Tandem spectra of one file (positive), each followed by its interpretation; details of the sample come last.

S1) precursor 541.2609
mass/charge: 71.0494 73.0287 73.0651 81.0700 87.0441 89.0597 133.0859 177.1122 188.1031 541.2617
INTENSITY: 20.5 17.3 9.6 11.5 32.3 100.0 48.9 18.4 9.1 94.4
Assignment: [M+K]+ of C22H46O12; a weak lead is undecaethylene glycol, OCCOCCOCCOCCOCCOCCOCCOCCOCCOCCOCCO or something close to it. tR 4.2 min.
Possible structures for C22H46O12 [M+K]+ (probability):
- undecaethylene glycol, OCCOCCOCCOCCOCCOCCOCCOCCOCCOCCOCCO, p=0.42
- other, p=0.58
Peak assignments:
- 71.0494 C4H7O+
- 73.0287 C3H5O2+
- 73.0651 C4H9O+
- 81.0700 C6H9+
- 87.0441 C4H7O2+
- 89.0597 C4H9O2+
- 177.1122 C8H17O4+
- 541.2617 C22H46KO12+ (precursor)

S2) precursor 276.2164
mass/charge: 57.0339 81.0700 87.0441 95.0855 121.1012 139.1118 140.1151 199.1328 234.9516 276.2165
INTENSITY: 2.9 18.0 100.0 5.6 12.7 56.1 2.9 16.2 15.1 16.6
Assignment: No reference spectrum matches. Tentative formulas, best first: C14H30NO4+ (77% of fragment height). If C14H30NO4+: fragment formulas: 199.1328 C11H19O3+, 139.1118 C9H15O+, 121.1012 C9H13+, 95.0855 C7H11+, 87.0441 C4H7O2+, 81.0700 C6H9+. tR 4.2 min.

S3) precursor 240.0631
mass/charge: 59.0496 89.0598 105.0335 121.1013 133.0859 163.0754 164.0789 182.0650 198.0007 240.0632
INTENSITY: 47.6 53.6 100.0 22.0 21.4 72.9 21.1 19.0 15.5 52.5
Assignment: C12H11NNaO3+; most likely C12H11NO3 as [M+Na]+. No structure assigned. This ion alone may not settle the call. tR 4.3 min.
Peak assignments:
- 59.0496 C3H7O+ (loss of C9H4NNaO2)
- 105.0335 C7H5O+ (loss of C5H6NNaO2)
- 163.0754 C10H11O2+ (loss of C2NNaO)
- 240.0632 C12H11NNaO3+ (precursor)

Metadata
Species: Homo sapiens
Acquired on: Q Exactive
Study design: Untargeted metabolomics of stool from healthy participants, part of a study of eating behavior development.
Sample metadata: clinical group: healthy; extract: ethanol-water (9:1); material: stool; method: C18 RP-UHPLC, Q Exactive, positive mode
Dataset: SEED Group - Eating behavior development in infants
Keywords: Metabolomics
Repository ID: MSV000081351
